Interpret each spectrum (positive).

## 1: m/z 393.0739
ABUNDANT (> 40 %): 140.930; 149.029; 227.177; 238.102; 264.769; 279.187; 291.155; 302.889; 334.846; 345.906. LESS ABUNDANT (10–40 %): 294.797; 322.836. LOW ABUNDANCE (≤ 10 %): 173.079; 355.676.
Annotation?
Ion formula probably C20H14ClN4O3+. This scan alone may not settle the call. Some main peaks are unassigned, so the spectrum may be mixed. tR 202 s.

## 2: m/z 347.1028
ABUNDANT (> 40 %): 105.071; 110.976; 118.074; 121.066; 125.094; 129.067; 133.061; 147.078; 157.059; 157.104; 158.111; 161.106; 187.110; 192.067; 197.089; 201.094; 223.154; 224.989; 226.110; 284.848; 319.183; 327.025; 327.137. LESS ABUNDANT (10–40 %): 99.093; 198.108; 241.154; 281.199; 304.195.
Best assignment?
Small ions: 99.093 C5H11N2+. No formula scored well. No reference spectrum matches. tR 218 s.

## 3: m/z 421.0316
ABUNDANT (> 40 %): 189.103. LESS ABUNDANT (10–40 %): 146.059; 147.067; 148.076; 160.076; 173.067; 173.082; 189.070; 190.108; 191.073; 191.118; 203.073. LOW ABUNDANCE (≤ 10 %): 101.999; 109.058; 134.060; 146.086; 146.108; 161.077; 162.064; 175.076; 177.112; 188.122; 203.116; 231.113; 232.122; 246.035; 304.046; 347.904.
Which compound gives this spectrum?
No formula scored well. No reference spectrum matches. tR 234 s.

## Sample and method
Mass spectrometer: maXis
Preparation in this study: Compounds diluted from 10 mM DMSO stock to 10 µM in methanol; Kinetex C18 column, 7 min water-acetonitrile gradient with 0.1% formic acid; maXis qTOF, positive ESI, data-dependent MS/MS.
Run type: standard
Material: natural product library compound MLS001140850
Method: Bruker maXis qTOF, positive ESI, C18 reversed phase LC-MS/MS
Study: NIH Natural Products Library
Repository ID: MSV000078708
